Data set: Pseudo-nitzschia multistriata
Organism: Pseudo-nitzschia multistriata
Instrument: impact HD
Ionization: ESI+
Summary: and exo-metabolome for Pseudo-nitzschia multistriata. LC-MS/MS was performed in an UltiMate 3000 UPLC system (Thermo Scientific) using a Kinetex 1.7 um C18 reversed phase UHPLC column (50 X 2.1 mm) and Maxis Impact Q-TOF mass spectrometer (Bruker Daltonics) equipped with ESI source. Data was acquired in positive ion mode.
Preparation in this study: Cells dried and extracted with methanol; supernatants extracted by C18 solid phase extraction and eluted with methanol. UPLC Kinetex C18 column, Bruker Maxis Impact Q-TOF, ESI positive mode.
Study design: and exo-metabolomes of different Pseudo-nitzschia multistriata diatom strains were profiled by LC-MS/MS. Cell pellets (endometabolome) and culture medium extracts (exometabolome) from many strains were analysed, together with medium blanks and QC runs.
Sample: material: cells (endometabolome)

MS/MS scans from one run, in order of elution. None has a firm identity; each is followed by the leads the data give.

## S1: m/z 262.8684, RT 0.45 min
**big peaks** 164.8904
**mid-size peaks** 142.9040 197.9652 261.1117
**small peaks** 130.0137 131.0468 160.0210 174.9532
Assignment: Reads as inorganic or metal-containing ion. (p = 0.80)

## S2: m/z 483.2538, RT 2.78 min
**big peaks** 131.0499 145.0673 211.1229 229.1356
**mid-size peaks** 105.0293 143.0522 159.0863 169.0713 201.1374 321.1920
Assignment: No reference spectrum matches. Formula: undetermined.

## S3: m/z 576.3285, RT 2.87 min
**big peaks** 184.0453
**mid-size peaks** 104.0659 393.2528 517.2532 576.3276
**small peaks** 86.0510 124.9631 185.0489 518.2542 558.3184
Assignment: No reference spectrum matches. Tentative formulas, best first: C26H52NNaO9P+ 0.78. If right, neutral C26H52NO9P, [M+Na]+. If C26H52NNaO9P+: fragment formulas: 558.3184 C26H50NNaO8P+, 517.2532 C23H43NaO9P+, 393.2528 C21H39NaO3P+, 124.9631 CH2O5P+. Neutral losses: C3H9N to 517.2532.

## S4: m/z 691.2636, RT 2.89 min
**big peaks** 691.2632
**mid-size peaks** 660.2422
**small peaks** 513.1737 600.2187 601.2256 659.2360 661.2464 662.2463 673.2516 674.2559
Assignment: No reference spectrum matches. Formula: undetermined. Neutral losses: H2O to 673.2516, CH4O to 659.2360.

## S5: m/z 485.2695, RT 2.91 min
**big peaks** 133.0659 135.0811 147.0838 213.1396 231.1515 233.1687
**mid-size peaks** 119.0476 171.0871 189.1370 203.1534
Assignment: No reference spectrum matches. Formula: undetermined. Fragments with one fitting formula: 171.0871 C6H11N4O2+.

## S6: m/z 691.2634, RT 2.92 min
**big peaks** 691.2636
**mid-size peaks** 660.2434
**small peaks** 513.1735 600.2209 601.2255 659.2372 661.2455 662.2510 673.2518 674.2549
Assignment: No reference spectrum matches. Formula: undetermined. Neutral losses: H2O to 673.2518, CH4O to 659.2372.

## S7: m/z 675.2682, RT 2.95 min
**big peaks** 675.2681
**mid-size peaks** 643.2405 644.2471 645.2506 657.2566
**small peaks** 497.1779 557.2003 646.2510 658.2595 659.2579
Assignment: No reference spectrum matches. Formula: undetermined. Neutral losses: H2O to 657.2566, CH4O to 643.2405.

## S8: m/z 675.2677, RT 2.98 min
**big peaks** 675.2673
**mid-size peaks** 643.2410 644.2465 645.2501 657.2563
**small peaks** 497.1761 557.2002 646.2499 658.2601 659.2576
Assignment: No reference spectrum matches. Tentative formulas, best first: C35H39N4O10+ 0.29. Neutral losses: H2O to 657.2563, CH4O to 643.2410.

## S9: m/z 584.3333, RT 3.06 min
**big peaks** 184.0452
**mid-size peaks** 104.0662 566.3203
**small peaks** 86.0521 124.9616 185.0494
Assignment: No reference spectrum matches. Tentative formulas, best first: C28H52NNaO8P+ 0.83. If right, neutral C28H52NO8P, [M+Na]+. Neutral losses: H2O to 566.3203.

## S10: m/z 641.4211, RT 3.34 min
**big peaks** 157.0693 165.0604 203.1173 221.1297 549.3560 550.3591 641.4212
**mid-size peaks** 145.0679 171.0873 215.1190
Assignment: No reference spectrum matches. Formula: undetermined. Fragments with one fitting formula: 171.0873 C6H11N4O2+.

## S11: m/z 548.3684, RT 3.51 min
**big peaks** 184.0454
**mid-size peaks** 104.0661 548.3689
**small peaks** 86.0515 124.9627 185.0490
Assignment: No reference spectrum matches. Tentative formulas, best first: C26H56NNaO7P+ 0.16.

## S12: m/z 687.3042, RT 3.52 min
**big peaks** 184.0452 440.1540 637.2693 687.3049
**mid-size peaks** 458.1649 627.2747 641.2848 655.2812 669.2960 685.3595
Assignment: Ion formula probably C37H43N4O9+. This scan alone may not settle the call.

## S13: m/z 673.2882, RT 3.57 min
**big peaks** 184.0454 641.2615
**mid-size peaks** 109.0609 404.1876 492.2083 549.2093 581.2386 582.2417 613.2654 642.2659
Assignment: Ion C36H41N4O9+, likely [M+H]+ of C36H40N4O9; structure open. (p = 0.83).
Fragment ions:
641.2615: C35H37N4O8+
613.2654: C34H37N4O7+
581.2386: C33H33N4O6+
549.2093: C29H31N3O8+•
492.2083: C34H26N3O+
404.1876: C28H24N2O+•
184.0454: C4H10NO7+
109.0609: C2H9N2O3+

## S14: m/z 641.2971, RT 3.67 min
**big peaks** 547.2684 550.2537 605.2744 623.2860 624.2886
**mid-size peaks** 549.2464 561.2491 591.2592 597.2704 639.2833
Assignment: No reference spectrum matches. Formula: undetermined. Neutral losses: H2O to 623.2860, 2 H2O to 605.2744.

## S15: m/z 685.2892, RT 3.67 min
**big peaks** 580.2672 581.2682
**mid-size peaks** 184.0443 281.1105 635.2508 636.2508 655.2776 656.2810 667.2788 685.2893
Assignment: Ion C37H41N4O9+, likely [M+H]+ of C37H40N4O9; structure open.

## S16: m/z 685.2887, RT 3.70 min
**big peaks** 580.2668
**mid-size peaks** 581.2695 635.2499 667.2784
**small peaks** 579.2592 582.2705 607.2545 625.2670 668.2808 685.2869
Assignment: Ion C37H41N4O9+, likely [M+H]+ of C37H40N4O9; structure open.

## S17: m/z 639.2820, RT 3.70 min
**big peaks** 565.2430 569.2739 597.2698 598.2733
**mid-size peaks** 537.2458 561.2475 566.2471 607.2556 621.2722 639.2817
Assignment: Ion C36H39N4O7+, likely [M+H]+ of C36H38N4O7; structure open. Likely class: Tetrapyrroles and derivatives. This scan alone may not settle the call. (p = 0.72).
Chance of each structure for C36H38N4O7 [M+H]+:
C=CC1=C(C)C(C=C2N=C(C3=c4[nH]c(=Cc5[nH]c(C=O)c(C)c5CC)c(C)c4C(=O)C3C(=O)OC)C(CCC(=O)OC)C2C)=NC1=O: 0.14
C=Cc1c2[nH]c(c1CO)C=C1NC(=C3c4[nH]c(c(C)c4C(=O)C3C(=O)OC)C=c3[nH]c(c(C=O)c3CC)=C2)C(CCC(=O)OC)C1C: 0.05
C=Cc1c2[nH]c(c1C)C=C1NC(=C3c4[nH]c(c(CO)c4C(=O)C3C(=O)OC)C=c3[nH]c(c(C=O)c3CC)=C2)C(CCC(=O)OC)C1C: 0.03
none of these: 0.78
Fragment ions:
639.2817: C36H39N4O7+ precursor
621.2722: C36H37N4O6+
607.2556: C35H35N4O6+
597.2698: C34H37N4O6+
569.2739: C33H37N4O5+
565.2430: C33H33N4O5+
561.2475: C31H35N3O7+•
537.2458: C29H35N3O7+•

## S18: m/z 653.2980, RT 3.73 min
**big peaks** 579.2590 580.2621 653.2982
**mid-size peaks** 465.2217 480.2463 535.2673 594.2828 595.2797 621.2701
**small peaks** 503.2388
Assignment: Ion C37H41N4O7+, likely [M+H]+ of C37H40N4O7; structure open. (p = 0.78).
Chance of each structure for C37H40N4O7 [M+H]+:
C=Cc1c2[nH]c(c1C)C=C1N=C(C(=C(O)C(=O)OC)C3=NC(=CC4=NC(=C2)C(C)=C4CC)C(C)=C3C(=O)OC)C(CCC(=O)OC)C1C: 0.13
none of these: 0.87
Fragment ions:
653.2982: C37H41N4O7+ precursor
621.2701: C36H37N4O6+
595.2797: C36H39N2O6+
594.2828: C35H38N4O5+•
579.2590: C34H35N4O5+
465.2217: C35H29O+

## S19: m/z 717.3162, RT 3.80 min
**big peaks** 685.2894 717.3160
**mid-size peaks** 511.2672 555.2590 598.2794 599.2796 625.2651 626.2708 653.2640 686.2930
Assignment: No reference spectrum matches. Formula: undetermined. Neutral losses: CH4O to 685.2894.

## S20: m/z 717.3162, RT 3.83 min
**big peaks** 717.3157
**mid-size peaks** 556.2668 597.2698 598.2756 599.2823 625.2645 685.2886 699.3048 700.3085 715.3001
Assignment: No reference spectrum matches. Formula: undetermined. Neutral losses: H2O to 699.3048, CH4O to 685.2886.

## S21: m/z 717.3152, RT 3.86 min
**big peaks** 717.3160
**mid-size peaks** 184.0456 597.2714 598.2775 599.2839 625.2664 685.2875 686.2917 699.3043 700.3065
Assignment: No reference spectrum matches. Tentative formulas, best first: C39H49N4O5S2+ 0.89. If right, neutral C39H48N4O5S2, [M+H]+. If C39H49N4O5S2+: assigned ions: 699.3043 C39H47N4O4S2+, 685.2875 C38H45N4O4S2+, 625.2664 C36H41N4O2S2+, 598.2775 C32H44N3O4S2+, 184.0456 C5H14NO2S2+. Neutral losses: H2O to 699.3043, CH4O to 685.2875.

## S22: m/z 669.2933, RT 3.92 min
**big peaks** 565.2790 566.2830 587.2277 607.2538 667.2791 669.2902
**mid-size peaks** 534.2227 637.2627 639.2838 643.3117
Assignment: Ion formula probably C37H41N4O8+.

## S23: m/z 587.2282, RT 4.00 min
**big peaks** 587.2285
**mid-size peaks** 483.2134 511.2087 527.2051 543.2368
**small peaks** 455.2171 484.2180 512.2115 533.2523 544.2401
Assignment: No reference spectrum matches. Tentative formulas, best first: C26H39N2O11S+ 0.21. Neutral losses: CO2 to 543.2368, C2H4O2 to 527.2051.

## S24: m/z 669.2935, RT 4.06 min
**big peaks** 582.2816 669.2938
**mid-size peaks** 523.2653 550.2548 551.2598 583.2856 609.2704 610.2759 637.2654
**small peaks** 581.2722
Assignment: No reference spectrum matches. Formula: undetermined. Neutral losses: CH4O to 637.2654, C2H4O2 to 609.2704.

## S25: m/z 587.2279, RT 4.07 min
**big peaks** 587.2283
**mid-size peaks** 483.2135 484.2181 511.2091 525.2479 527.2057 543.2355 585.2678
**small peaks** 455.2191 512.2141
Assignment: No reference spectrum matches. Formula: undetermined. Neutral losses: C2H4O2 to 527.2057.

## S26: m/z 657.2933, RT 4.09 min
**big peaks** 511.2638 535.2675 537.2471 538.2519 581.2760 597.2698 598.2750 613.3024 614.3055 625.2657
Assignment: Ion formula probably C36H41N4O8+. This ion alone may not settle the call. (p = 0.67).
Fragment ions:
625.2657: C35H37N4O7+
613.3024: C35H41N4O6+
597.2698: C34H37N4O6+
581.2760: C34H37N4O5+

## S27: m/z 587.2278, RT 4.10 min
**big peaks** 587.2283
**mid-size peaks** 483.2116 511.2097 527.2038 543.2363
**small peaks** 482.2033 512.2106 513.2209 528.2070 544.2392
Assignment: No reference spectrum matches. Formula: undetermined. Neutral losses: CO2 to 543.2363.

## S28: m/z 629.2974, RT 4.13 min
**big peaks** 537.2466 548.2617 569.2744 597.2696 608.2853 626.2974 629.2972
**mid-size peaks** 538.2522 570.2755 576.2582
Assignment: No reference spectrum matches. Formula: undetermined. Neutral losses: CH4O to 597.2696, C2H4O2 to 569.2744.

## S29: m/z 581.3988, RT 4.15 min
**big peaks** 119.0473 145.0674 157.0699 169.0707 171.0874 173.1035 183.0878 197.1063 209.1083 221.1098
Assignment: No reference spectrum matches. Formula: undetermined. Fragments with one fitting formula: 173.1035 C6H13N4O2+, 171.0874 C6H11N4O2+.

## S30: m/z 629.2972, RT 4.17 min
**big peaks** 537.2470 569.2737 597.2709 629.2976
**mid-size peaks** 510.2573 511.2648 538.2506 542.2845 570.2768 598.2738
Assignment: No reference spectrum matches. Formula: undetermined. Neutral losses: CH4O to 597.2709, C2H4O2 to 569.2737.

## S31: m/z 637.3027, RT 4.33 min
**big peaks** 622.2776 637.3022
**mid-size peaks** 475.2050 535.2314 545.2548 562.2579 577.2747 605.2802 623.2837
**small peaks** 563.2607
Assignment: Composition C37H41N4O6+; not identified further. This scan alone may not settle the call.

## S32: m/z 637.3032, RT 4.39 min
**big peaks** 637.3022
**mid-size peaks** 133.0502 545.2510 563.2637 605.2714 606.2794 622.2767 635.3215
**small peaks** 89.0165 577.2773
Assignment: Ion formula probably C37H41N4O6+.

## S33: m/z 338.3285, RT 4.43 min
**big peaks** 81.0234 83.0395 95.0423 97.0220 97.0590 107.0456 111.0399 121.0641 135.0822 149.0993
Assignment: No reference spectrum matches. Formula: undetermined.

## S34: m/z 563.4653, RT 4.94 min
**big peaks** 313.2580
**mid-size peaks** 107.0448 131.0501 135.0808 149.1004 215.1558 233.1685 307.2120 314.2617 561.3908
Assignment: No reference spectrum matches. Formula: undetermined. Fragments with one fitting formula: 135.0808 C9H11O+.
